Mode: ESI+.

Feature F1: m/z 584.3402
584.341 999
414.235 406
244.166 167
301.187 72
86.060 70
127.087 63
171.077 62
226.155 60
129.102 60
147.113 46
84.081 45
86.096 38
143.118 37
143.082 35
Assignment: C26H46N7O8+; most likely C26H45N7O8 as [M+H]+. No structure assigned. This scan alone may not settle the call. Retention time: 4.0 min.
Fragment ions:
m/z 84.081 C5H10N+
m/z 86.060 C4H8NO+
m/z 86.096 C5H12N+
m/z 127.087 C6H11N2O+
m/z 129.102 C6H13N2O+
m/z 143.082 C6H11N2O2+
m/z 143.118 C7H15N2O+
m/z 147.113 C6H15N2O2+
m/z 171.077 C7H11N2O3+
m/z 226.155 C11H20N3O2+
m/z 244.166 C11H22N3O3+
m/z 301.187 C13H25N4O4+
m/z 584.341 precursor

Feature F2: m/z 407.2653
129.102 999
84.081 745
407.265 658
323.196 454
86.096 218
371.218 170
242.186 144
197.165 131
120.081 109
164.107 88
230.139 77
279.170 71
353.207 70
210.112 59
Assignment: Tentatively Ile-Lys-Phe, CCC(C)C(N)C(=O)NC(CCCCN)C(=O)NC(Cc1ccccc1)C(=O)O or a related isomer (C21H34N4O4, [M+H]+). Likely class: Polypeptides. Retention time: 5.7 min.
Fragment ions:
m/z 84.081 C5H10N+
m/z 86.096 C5H12N+
m/z 120.081 C8H10N+
m/z 129.102 C6H13N2O+
m/z 164.107 C10H14NO+
m/z 197.165 C11H21N2O+
m/z 210.112 C11H16NO3+
m/z 230.139 C11H20NO4+
m/z 242.186 C12H24N3O2+
m/z 279.170 C15H23N2O3+
m/z 323.196 C17H27N2O4+ (loss of C4H8N2)
m/z 407.265 precursor
Candidates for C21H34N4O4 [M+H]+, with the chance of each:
Ile-Lys-Phe, CCC(C)C(N)C(=O)NC(CCCCN)C(=O)NC(Cc1ccccc1)C(=O)O (0.58)
not listed (0.42)

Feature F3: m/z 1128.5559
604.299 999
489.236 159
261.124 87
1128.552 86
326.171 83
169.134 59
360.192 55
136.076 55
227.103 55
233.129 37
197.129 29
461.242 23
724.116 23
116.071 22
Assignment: Fragments with one fitting formula: 169.134 C9H17N2O+, 136.076 C8H10NO+. Retention time: 4.3 min.

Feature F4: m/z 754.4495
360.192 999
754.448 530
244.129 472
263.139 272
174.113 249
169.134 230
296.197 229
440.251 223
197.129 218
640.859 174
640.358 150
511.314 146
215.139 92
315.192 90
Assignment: Fragments with one fitting formula: 174.113 C8H16NO3+, 169.134 C9H17N2O+. Retention time: 6.6 min.

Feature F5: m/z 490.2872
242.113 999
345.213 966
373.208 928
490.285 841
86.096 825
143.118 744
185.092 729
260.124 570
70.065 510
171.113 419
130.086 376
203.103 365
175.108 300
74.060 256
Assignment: C21H40N5O8+; most likely C21H39N5O8 as [M+H]+. No structure assigned. Retention time: 4.6 min.
Fragment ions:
m/z 70.065 C4H8N+
m/z 74.060 C3H8NO+
m/z 86.096 C5H12N+
m/z 130.086 C6H12NO2+
m/z 143.118 C7H15N2O+
m/z 171.113 C8H15N2O2+
m/z 175.108 C7H15N2O3+
m/z 185.092 C8H13N2O3+
m/z 203.103 C8H15N2O4+
m/z 242.113 C10H16N3O4+
m/z 260.124 C10H18N3O5+
m/z 345.213 C15H29N4O5+
m/z 373.208 C16H29N4O6+
m/z 490.285 precursor

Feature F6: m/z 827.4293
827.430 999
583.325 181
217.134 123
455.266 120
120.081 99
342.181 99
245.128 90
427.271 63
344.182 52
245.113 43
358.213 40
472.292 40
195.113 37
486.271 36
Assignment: C40H59N8O11+; most likely C40H58N8O11 as [M+H]+. No structure assigned. Retention time: 7.1 min.
Fragment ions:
m/z 120.081 C8H10N+
m/z 195.113 C10H15N2O2+
m/z 217.134 C13H17N2O+
m/z 245.113 C10H17N2O5+
m/z 245.128 C14H17N2O2+
m/z 342.181 C19H24N3O3+
m/z 358.213 C22H30O4+•
m/z 427.271 C24H35N4O3+
m/z 472.292 C25H38N5O4+
m/z 486.271 C25H36N5O5+
m/z 827.430 precursor

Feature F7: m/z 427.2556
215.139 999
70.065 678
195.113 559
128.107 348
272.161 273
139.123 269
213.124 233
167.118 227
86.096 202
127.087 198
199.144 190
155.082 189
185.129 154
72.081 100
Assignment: C20H35N4O6+; most likely C20H34N4O6 as [M+H]+. No structure assigned. Likely class: Polypeptides. Retention time: 5.2 min.
Fragment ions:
m/z 70.065 C4H8N+
m/z 72.081 C4H10N+
m/z 86.096 C5H12N+
m/z 127.087 C6H11N2O+
m/z 128.107 C7H14NO+
m/z 139.123 C8H15N2+
m/z 155.082 C7H11N2O2+
m/z 167.118 C9H15N2O+
m/z 185.129 C9H17N2O2+
m/z 195.113 C10H15N2O2+
m/z 199.144 C10H19N2O2+
m/z 213.124 C10H17N2O3+
m/z 215.139 C10H19N2O3+
m/z 272.161 C12H22N3O4+
Candidates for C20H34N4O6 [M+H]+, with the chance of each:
CC(=O)NC(CC(C)C)C(=O)NCC(=O)N1CCCC1C(=O)NC(C(=O)O)C(C)C (in silico) (0.12)
not listed (0.88)

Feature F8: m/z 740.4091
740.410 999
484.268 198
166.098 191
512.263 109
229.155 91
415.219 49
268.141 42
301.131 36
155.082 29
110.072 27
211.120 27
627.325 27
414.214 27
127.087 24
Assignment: Fragments with one fitting formula: 155.082 C7H11N2O2+, 127.087 C6H11N2O+, 110.072 C5H8N3+. Retention time: 6.4 min.

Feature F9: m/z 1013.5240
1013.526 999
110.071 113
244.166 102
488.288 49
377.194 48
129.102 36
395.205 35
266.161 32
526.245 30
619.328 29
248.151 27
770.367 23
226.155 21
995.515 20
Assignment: Best ion formula, uncertain: C47H73N12O11S+. Retention time: 5.4 min.
Fragment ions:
m/z 110.071 C5H8N3+
m/z 129.102 C6H13N2O+
m/z 244.166 C11H22N3O3+
m/z 248.151 C12H18N5O+
m/z 266.161 C12H20N5O2+
m/z 995.515 C47H71N12O10S+ (loss of H2O)
m/z 1013.526 precursor

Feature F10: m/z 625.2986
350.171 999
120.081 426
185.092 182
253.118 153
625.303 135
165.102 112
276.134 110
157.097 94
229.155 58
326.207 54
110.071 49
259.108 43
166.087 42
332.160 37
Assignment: Tentatively NC(=O)CCC(NC(=O)C(N)Cc1ccccc1)C(=O)N1CCCC1C(=O)NC(CO)C(=O)NC(Cc1ccccc1)C(=O)O or a related isomer (C31H40N6O8, [M+H]+). Likely class: Carboxylic acids and derivatives. Retention time: 5.8 min.
Fragment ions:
m/z 110.071 C5H8N3+
m/z 120.081 C8H10N+
m/z 157.097 C7H13N2O2+
m/z 165.102 C9H13N2O+
m/z 166.087 C9H12NO2+
m/z 185.092 C8H13N2O3+
m/z 229.155 C11H21N2O3+
m/z 253.118 C12H17N2O4+
m/z 259.108 C14H15N2O3+
m/z 276.134 C14H18N3O3+
m/z 326.207 C16H28N3O4+
m/z 350.171 C17H24N3O5+
m/z 625.303 precursor
Candidates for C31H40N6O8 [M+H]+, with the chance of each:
NC(=O)CCC(NC(=O)C(N)Cc1ccccc1)C(=O)N1CCCC1C(=O)NC(CO)C(=O)NC(Cc1ccccc1)C(=O)O (0.56)
not listed (0.44)

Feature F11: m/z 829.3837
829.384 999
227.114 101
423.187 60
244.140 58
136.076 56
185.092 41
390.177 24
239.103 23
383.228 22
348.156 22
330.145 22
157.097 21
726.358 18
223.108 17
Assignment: Fragments with one fitting formula: 157.097 C7H13N2O2+, 136.076 C8H10NO+. Retention time: 4.5 min.

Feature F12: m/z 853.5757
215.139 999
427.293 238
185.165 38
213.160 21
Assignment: C42H77N8O10+; most likely C21H38N4O5 as [2M+H]+. No structure assigned. Another ion of the same compound would help confirm this. Retention time: 5.7 min.
Fragment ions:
m/z 215.139 C10H19N2O3+
m/z 427.293 C22H35N8O+

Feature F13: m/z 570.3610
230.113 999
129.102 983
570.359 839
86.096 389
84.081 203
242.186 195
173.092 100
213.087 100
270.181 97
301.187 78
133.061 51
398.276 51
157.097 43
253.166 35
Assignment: Best ion formula, uncertain: C26H48N7O7+. Retention time: 4.5 min.
Fragment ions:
m/z 84.081 C5H10N+
m/z 86.096 C5H12N+
m/z 129.102 C6H13N2O+
m/z 133.061 C4H9N2O3+
m/z 157.097 C7H13N2O2+
m/z 173.092 C7H13N2O3+
m/z 213.087 C9H13N2O4+
m/z 230.113 C9H16N3O4+
m/z 242.186 C12H24N3O2+
m/z 270.181 C13H24N3O3+
m/z 301.187 C13H25N4O4+
m/z 398.276 C19H36N5O4+
m/z 570.359 precursor

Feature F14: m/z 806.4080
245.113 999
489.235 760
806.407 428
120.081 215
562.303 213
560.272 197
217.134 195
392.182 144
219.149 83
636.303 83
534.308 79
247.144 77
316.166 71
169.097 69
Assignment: Tentatively CC(NC(=O)C(NC(=O)C(N)Cc1ccccc1)C(C)C)C(=O)N1CCCC1C(=O)NC(Cc1ccccc1)C(=O)N1CCCC1C(=O)NC(CCC(=O)O)C(=O)O or a related isomer (C41H55N7O10, [M+H]+). Likely class: Carboxylic acids and derivatives. Retention time: 6.5 min.
Fragment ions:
m/z 120.081 C8H10N+
m/z 169.097 C8H13N2O2+
m/z 217.134 C13H17N2O+
m/z 219.149 C13H19N2O+
m/z 247.144 C14H19N2O2+
m/z 316.166 C17H22N3O3+
m/z 489.235 C24H33N4O7+
m/z 534.308 C30H40N5O4+
m/z 560.272 C27H38N5O8+
m/z 562.303 C31H40N5O5+
m/z 636.303 C33H42N5O8+
m/z 806.407 precursor
Candidates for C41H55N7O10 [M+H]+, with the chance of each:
CC(NC(=O)C(NC(=O)C(N)Cc1ccccc1)C(C)C)C(=O)N1CCCC1C(=O)NC(Cc1ccccc1)C(=O)N1CCCC1C(=O)NC(CCC(=O)O)C(=O)O (0.58)
not listed (0.42)

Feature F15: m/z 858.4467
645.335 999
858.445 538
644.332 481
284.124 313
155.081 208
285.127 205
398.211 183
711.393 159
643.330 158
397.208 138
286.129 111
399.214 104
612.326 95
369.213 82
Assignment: Best ion formula, uncertain: C37H62N9O14+. The selected precursor is its M+2 isotope peak. Retention time: 4.1 min.

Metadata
Organism: Bifidobacterium longum
Instrument: Orbitrap Fusion Lumos
Preparation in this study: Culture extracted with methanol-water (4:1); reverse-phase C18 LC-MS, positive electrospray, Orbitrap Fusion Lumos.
Run details: treatment: GR-7 (bile salt hydrolase inhibitor) with cholic acid and deoxycholic acid; extract: methanol-water (4:1); material: culture; method: C18 reverse phase, positive ESI, Orbitrap Fusion Lumos; time: 8 hours
Data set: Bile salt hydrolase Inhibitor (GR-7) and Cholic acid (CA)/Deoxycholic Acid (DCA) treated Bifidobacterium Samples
